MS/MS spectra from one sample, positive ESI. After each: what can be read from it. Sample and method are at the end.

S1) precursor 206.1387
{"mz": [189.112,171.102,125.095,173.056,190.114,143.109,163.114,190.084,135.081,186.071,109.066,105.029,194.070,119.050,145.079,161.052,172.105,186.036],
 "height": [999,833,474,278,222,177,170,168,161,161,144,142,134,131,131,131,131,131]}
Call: The ion is C9H20NO4+. RT 3.2 min.

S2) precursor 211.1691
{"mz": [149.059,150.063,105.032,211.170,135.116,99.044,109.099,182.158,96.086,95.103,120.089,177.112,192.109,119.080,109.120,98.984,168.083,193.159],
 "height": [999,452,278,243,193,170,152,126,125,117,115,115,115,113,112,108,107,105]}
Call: Tentative composition C13H23O2+. RT 3.2 min.

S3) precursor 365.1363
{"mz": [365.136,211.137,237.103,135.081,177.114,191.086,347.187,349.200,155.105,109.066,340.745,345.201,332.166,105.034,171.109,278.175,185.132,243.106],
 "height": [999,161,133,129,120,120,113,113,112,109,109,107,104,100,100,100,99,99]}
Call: The ion is C20H22NaO5+. This ion alone may not settle the call. RT 3.2 min.

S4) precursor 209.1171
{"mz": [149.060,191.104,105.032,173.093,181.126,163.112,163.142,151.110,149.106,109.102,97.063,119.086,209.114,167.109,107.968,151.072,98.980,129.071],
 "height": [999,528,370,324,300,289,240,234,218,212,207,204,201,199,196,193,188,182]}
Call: The ion is C12H17O3+. RT 3.2 min.

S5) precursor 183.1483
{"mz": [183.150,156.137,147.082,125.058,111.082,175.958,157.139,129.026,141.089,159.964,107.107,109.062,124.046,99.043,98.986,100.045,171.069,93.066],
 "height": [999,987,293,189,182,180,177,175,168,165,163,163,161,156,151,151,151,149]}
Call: The ion is C10H19N2O+. This scan alone may not settle the call. Some main peaks are unassigned, so the spectrum may be mixed. RT 3.2 min.

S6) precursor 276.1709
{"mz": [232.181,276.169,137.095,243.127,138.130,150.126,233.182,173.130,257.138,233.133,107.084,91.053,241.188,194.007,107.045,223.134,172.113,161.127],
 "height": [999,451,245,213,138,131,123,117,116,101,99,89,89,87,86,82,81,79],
 "label": ["C14H22N3+ (CO2 lost)","C15H22N3O2+ precursor","C9H13O+","","","C10H16N+","","","","","","C7H7+","","","","","","C7H17N2O2+"]}
Call: Tentative composition C15H22N3O2+. Estimated probability 0.65. RT 3.3 min.

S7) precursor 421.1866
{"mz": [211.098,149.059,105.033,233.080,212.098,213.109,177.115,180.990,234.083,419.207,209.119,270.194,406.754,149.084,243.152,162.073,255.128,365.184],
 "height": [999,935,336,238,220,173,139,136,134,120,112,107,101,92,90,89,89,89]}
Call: The ion is C22H29O8+. This ion alone may not settle the call. RT 3.3 min.

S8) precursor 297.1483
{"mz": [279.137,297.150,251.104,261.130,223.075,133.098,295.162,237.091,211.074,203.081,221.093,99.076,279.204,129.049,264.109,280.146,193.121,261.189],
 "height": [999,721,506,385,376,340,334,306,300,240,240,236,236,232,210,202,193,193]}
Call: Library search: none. No formula scored well. Precursor loses H2O to 279.137. RT 3.4 min.

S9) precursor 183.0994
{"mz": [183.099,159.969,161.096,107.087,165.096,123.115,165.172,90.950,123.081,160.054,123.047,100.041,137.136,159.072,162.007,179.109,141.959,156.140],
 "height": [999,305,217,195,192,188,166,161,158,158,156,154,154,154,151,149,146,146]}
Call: Tentative composition C6H11N6O+. This scan alone may not settle the call. Some main peaks are unassigned, so the spectrum may be mixed. RT 3.4 min.

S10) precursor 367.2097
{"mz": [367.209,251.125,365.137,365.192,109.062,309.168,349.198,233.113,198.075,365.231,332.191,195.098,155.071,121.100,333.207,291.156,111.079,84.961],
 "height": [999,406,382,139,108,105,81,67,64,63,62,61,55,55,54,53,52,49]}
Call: Tentative composition C18H32NaO6+. RT 3.4 min.

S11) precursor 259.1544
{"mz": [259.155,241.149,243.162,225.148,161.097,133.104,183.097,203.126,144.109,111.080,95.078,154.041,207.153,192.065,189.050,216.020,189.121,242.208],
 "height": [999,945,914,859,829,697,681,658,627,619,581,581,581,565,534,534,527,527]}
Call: Tentative composition C13H23O5+. This scan alone may not settle the call. Some main peaks are unassigned, so the spectrum may be mixed. RT 3.4 min.

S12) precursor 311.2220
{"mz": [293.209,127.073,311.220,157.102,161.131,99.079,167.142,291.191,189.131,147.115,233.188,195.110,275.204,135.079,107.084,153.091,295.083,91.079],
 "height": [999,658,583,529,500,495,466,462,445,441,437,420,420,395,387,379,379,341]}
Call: Ion C18H31O4+, likely [M+H]+ of C18H30O4; structure open. Some main peaks are unassigned, so the spectrum may be mixed. RT 3.4 min.

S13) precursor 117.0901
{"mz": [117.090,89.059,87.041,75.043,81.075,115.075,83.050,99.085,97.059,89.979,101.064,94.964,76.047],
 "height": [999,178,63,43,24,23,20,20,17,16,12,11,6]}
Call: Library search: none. No formula scored well. Precursor loses C2H4 to 89.059, C3H6 to 75.043. Small ions: 115.075 C6H11O2+, 89.059 C4H9O2+, 75.043 C3H7O2+. Often a marker: 89.059 (polyethylene glycol unit); isomers are possible. RT 3.4 min.

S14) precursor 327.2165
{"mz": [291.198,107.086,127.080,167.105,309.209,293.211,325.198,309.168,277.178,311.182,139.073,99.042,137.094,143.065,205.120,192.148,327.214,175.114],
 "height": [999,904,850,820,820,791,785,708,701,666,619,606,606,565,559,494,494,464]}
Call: Tentative composition C18H31O5+. Some main peaks are unassigned, so the spectrum may be mixed. RT 3.5 min.

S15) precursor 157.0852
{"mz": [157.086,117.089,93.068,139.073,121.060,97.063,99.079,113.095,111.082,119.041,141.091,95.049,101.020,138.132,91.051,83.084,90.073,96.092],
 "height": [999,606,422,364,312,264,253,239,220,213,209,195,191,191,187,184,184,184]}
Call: Tentative composition C8H13O3+. This scan alone may not settle the call. RT 3.5 min.

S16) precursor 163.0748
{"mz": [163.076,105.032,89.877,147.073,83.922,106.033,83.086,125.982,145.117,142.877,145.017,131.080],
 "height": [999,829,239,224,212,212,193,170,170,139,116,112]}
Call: The ion is C10H11O2+. This scan alone may not settle the call. Some main peaks are unassigned, so the spectrum may be mixed. RT 3.5 min.

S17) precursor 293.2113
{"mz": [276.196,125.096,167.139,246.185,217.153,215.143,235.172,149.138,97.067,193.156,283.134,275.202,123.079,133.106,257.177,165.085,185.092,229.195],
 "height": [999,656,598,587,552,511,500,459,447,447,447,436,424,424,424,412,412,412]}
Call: Tentative composition C18H29O3+. Some main peaks are unassigned, so the spectrum may be mixed. RT 3.5 min.

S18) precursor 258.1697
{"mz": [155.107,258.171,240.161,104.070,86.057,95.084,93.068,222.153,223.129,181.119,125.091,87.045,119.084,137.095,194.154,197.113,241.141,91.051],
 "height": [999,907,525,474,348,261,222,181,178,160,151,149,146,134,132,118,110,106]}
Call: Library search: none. No formula scored well. Precursor loses NH3 to 241.141, CH2O2 + H2O to 194.154. Small ions: 155.107 C9H15O2+, 104.070 C4H10NO2+. RT 3.5 min.

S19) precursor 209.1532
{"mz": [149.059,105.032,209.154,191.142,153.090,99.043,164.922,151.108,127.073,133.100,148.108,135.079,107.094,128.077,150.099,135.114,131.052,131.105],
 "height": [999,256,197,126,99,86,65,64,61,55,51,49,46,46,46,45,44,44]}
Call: The ion is C13H21O2+. This scan alone may not settle the call. Some main peaks are unassigned, so the spectrum may be mixed. RT 3.5 min.

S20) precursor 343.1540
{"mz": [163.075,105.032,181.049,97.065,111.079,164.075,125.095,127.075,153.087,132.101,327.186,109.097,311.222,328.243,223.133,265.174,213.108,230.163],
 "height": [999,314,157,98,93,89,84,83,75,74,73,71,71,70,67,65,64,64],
 "label": ["C10H11O2+","","C9H9O4+","C6H9O+","","","C8H13O+","C7H11O2+","","","","","","","C13H19O3+","","",""]}
Call: Likely Di(propylene glycol) dibenzoate, CC(COCC(C)OC(=O)c1ccccc1)OC(=O)c1ccccc1 or a close isomer (C20H22O5, [M+H]+). Estimated probability 0.75. RT 3.6 min.
Possible structures for C20H22O5 [M+H]+ (probability): Di(propylene glycol) dibenzoate, CC(COCC(C)OC(=O)c1ccccc1)OC(=O)c1ccccc1 (43%); 2-(2-benzoyloxypropoxy)propyl benzoate, CC(COC(=O)c1ccccc1)OCC(C)OC(=O)c1ccccc1 (6%); 3-(3-benzoyloxypropoxy)propyl benzoate, O=C(OCCCOCCCOC(=O)c1ccccc1)c1ccccc1 (5%); not listed (46%)

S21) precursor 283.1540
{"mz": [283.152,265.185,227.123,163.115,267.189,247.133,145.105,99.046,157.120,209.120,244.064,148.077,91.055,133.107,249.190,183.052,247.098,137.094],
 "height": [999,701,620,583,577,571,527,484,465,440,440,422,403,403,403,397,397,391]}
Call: Tentative composition C15H23O5+. Some main peaks are unassigned, so the spectrum may be mixed. RT 3.6 min.

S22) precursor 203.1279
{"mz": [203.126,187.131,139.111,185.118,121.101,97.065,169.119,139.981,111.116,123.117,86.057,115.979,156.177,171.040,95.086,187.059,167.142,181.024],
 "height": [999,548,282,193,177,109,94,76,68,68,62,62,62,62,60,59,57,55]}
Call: The ion is C10H19O4+. RT 3.6 min.

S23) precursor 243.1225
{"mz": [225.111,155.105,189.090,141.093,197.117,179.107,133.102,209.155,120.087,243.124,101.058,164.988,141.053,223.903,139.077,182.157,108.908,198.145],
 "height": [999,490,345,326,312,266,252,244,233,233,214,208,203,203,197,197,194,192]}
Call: The ion is C12H19O5+. Some main peaks are unassigned, so the spectrum may be mixed. RT 3.6 min.

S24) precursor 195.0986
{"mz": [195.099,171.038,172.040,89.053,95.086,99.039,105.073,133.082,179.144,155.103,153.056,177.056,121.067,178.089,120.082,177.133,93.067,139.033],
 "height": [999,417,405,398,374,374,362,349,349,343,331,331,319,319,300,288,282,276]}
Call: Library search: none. No formula scored well. Small ions: 95.086 C7H11+. RT 3.6 min.

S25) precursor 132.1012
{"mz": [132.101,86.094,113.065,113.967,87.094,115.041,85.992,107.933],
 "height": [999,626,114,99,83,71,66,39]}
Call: Tentative composition C6H14NO2+. This scan alone may not settle the call. RT 3.7 min.

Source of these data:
Source: Homo sapiens
MS platform: maXis
Preparation in this study: Swab samples analyzed by LC-MS on a C18 column in positive mode, maXis instrument.
Study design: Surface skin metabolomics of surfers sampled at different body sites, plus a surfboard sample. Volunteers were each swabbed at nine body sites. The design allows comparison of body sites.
Sample: material: skin swab, hand; method: C18 column, positive mode, maXis
Dataset: Surferbiome London
Keywords: surferbiome, american gut
